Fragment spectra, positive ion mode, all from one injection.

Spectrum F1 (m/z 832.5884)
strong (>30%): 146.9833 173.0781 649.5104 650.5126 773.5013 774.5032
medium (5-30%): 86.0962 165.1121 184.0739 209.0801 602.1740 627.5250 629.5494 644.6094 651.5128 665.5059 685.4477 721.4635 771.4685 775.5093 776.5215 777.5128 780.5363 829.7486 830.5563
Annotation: Tentative composition C46H84NNaO8P+. Class: Glycerophospholipids. It comes off at 674 s.
Annotated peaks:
m/z 776.5215 C42H76NNaO8P+ (loss of C4H8)
m/z 774.5032 C42H74NNaO8P+ (loss of C4H10)
m/z 644.6094 C44H79NNa+
m/z 209.0801 C11H13O4+
m/z 173.0781 C6H14NaO4+
m/z 165.1121 C7H17O4+
m/z 146.9833 C4H4O4P+
m/z 86.0962 C5H12N+

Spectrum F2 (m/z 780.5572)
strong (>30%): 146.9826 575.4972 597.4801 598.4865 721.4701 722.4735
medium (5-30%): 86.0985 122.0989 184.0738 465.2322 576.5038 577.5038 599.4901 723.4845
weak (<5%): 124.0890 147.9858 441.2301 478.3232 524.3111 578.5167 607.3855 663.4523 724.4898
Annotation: Tentatively the lipid PC 34:2 (C42H80NO8P, [M+Na]+). It comes off at 677 s.
Annotated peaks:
m/z 723.4845 C38H71NNaO8P+•
m/z 146.9826 C2H5NaO4P+

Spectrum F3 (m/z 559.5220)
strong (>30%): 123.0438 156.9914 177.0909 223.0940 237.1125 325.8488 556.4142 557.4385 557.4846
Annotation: The ion is C34H68N2NaO2+. Another ion of the same compound would help confirm this. It comes off at 683 s.

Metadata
Organism or sample type: Homo sapiens
Acquired on: maXis
Clinical group: inflammatory bowel disease
Material: blood serum
Title: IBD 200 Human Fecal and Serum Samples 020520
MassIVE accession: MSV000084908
